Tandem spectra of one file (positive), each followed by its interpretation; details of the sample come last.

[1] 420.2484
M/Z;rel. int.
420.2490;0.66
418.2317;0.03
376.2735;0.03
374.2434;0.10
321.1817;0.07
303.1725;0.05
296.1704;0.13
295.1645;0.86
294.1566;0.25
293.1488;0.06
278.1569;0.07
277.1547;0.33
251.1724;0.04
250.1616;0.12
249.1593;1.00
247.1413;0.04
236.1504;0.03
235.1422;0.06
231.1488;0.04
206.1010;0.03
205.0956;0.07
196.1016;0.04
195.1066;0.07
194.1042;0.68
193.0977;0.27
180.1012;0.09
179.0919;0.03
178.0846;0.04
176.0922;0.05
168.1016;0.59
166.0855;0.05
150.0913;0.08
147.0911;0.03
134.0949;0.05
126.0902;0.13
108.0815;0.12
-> Peaks explained: 295.1645 C15H23N2O4+, 249.1593 C14H21N2O2+. Tentative composition C22H34N3O5+. Estimated probability 0.75. RT = 3.7 min

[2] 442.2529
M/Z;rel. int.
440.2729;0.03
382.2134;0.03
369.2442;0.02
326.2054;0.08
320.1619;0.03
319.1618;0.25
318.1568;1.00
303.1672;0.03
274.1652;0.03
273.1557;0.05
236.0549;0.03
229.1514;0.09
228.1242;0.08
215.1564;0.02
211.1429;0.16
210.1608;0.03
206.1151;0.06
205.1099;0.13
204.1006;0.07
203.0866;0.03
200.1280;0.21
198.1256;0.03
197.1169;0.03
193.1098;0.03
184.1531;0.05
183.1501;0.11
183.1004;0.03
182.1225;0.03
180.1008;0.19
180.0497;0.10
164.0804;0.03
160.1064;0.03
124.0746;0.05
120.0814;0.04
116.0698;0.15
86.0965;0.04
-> Tentative composition C21H36N3O7+. This scan alone may not settle the call. RT = 3.6 min

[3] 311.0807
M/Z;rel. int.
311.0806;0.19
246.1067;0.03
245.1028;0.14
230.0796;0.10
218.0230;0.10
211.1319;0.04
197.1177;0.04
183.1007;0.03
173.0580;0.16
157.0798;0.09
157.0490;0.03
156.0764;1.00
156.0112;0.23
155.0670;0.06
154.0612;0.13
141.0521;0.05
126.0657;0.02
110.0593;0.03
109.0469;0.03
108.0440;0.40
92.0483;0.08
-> Assigned ions: 245.1028 C12H13N4O2+, 218.0230 C6H8N3O4S+, 156.0764 C6H10N3O2+, 156.0112 C6H6NO2S+, 154.0612 C6H8N3O2+, 108.0440 C6H6NO+. [M+H]+ of C12H14N4O4S, probably Sulfadimethoxine, COc1cc(NS(=O)(=O)c2ccc(N)cc2)nc(OC)n1. Estimated probability 0.78. RT = 3.8 min.
Possible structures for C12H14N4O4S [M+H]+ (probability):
Sulfadimethoxine, COc1cc(NS(=O)(=O)c2ccc(N)cc2)nc(OC)n1, p=0.78
sulphamoprine, COc1cc(OC)nc(NS(=O)(=O)c2ccc(N)cc2)n1, p=0.09
Sulfadoxine, COc1ncnc(NS(=O)(=O)c2ccc(N)cc2)c1OC, p=0.05
none of these, p=0.08

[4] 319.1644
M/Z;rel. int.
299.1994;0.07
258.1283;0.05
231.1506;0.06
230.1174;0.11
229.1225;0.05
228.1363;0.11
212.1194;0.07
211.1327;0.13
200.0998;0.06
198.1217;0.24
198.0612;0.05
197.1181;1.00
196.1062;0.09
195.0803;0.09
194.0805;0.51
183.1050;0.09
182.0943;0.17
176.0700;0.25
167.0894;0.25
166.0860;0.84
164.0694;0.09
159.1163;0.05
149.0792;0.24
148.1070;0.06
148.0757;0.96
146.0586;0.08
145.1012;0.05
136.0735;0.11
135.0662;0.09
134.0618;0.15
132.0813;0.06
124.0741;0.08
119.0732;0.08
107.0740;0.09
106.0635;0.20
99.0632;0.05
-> Peaks explained: 228.1363 C15H18NO+, 211.1327 C12H19O3+, 194.0805 C10H12NO3+, 176.0700 C10H10NO2+, 166.0860 C9H12NO2+, 148.0757 C9H10NO+. Ion C17H23N2O4+, likely [M+H]+ of C17H22N2O4; structure open. Estimated probability 0.80. RT = 3.8 min

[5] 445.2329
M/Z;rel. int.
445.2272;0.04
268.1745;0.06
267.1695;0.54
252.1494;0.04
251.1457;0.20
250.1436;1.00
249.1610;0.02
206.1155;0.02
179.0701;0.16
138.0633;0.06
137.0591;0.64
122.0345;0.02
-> Peaks explained: 267.1695 C14H23N2O3+, 250.1436 C14H20NO3+, 137.0591 C8H9O2+. Tentatively JBIR-94, COc1cc(CCC(=O)NCCCCNC(=O)CCc2ccc(O)c(OC)c2)ccc1O (C24H32N2O6, [M+H]+). Estimated probability 0.67. RT = 3.7 min.
Possible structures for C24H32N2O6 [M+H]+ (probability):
JBIR-94, COc1cc(CCC(=O)NCCCCNC(=O)CCc2ccc(O)c(OC)c2)ccc1O, p=0.67
none of these, p=0.33

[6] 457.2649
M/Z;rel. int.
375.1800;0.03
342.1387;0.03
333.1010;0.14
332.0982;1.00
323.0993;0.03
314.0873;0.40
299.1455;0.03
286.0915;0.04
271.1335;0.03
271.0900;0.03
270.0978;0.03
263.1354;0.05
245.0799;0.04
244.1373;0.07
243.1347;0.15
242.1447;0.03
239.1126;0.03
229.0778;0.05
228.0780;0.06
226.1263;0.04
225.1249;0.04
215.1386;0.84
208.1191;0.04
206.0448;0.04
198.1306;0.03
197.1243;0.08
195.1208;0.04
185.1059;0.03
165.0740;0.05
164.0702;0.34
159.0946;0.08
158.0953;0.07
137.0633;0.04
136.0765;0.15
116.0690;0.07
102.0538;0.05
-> Tentative composition C21H37N4O7+. This scan alone may not settle the call. RT = 3.5 min

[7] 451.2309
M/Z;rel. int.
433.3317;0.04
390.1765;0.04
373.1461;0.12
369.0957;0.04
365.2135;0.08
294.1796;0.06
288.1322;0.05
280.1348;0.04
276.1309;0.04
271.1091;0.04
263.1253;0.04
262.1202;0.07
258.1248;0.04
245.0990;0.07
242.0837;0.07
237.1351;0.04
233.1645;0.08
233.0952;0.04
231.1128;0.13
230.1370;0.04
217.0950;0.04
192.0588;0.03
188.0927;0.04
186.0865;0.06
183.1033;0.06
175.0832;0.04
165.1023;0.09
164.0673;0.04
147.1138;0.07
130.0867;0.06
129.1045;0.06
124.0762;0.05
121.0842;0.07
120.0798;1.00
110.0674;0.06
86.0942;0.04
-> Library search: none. No formula scored well. Low-mass fragments fit 130.0867 C6H12NO2+, 120.0798 C8H10N+. Commonly read as 120.0798 (phenylalanine immonium), though other structures fit. RT = 3.5 min

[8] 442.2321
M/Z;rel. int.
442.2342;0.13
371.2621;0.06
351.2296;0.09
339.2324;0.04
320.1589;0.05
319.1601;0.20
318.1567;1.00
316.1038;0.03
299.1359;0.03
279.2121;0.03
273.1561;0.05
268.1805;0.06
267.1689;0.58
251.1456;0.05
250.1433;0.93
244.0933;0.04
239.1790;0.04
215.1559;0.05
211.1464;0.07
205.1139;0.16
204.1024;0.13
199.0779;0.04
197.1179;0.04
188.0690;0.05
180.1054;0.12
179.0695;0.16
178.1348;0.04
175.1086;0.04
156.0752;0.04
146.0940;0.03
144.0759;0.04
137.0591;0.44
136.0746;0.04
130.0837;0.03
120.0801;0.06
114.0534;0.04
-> Tentative composition C24H32N3O5+. This scan alone may not settle the call. Estimated probability 0.78. RT = 3.7 min

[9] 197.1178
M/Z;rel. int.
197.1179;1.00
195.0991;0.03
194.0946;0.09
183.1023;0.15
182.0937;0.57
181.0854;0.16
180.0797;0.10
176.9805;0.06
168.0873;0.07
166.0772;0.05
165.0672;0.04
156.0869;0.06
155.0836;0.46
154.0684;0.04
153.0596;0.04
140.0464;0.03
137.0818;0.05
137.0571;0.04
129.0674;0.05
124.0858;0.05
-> Tentative composition C11H17O3+. Possibly formed in the source. RT = 3.6 min

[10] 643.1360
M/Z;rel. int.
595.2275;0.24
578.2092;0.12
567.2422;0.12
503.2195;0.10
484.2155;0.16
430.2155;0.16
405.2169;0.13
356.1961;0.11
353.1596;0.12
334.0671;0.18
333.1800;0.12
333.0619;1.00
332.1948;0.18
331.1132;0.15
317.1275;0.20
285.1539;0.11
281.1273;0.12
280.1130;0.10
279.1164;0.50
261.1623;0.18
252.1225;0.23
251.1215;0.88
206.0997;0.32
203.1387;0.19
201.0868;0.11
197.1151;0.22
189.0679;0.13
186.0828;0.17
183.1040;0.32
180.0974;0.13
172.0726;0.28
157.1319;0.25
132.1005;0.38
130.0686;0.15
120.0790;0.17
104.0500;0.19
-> Tentative composition C24H28N8NaO8S2+. This scan alone may not settle the call. Estimated probability 0.78. RT = 3.9 min

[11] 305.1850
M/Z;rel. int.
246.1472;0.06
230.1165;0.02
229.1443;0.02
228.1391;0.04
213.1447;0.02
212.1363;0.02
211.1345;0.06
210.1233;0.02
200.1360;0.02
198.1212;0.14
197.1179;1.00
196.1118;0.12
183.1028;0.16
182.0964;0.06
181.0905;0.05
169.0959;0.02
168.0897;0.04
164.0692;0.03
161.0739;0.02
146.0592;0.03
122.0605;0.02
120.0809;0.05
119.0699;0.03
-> Tentative composition C17H25N2O3+. This scan alone may not settle the call. RT = 3.6 min

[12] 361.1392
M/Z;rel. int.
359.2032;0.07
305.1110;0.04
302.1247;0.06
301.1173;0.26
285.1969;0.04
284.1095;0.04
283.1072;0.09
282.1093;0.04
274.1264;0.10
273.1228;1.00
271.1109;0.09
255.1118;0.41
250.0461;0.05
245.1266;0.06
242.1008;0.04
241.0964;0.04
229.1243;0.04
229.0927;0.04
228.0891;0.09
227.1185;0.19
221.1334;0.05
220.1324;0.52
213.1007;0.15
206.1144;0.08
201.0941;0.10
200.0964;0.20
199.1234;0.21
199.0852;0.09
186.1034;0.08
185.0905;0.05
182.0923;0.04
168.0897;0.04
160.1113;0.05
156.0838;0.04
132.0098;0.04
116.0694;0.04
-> Peaks explained: 273.1228 C15H17N2O3+, 255.1118 C15H15N2O2+, 220.1324 C13H18NO2+. Ion C18H21N2O6+, likely [M+H]+ of C18H20N2O6; structure open. Estimated probability 0.81. RT = 3.7 min

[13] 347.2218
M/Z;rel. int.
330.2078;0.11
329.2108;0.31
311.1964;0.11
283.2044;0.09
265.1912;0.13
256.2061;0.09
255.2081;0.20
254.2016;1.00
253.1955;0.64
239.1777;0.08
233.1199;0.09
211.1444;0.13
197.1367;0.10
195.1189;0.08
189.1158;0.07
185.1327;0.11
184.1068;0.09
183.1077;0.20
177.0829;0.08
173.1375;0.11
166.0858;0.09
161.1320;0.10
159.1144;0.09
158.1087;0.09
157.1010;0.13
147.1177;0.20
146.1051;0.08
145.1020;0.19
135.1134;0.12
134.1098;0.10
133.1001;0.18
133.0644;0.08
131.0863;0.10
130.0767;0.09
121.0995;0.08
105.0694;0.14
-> Assigned ions: 329.2108 C21H29O3+, 253.1955 C19H25+. Ion C21H31O4+, likely [M+H]+ of C21H30O4; structure open. Estimated probability 0.74. RT = 3.9 min

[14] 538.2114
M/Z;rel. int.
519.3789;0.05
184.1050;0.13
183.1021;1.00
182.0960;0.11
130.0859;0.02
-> Tentative composition C22H36NO14+. This scan alone may not settle the call. Estimated probability 0.81. RT = 3.9 min

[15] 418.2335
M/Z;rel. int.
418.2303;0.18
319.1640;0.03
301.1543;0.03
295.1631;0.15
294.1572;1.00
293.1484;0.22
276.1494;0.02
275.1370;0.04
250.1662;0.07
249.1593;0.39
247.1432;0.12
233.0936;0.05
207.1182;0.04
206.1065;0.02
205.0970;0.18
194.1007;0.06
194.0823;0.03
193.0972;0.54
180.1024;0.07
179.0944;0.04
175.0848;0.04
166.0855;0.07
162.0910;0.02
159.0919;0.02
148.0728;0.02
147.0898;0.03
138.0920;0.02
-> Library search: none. Ranked ion formulas (unconfirmed): C22H32N3O5+ (88% of fragment height). RT = 3.6 min

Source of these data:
Organism: Mus musculus
Mass spectrometer: impact
Method: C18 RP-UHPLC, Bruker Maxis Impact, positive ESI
Extract: methanol-water (1:1)
Material: caecum tissue
Health: healthy
Project: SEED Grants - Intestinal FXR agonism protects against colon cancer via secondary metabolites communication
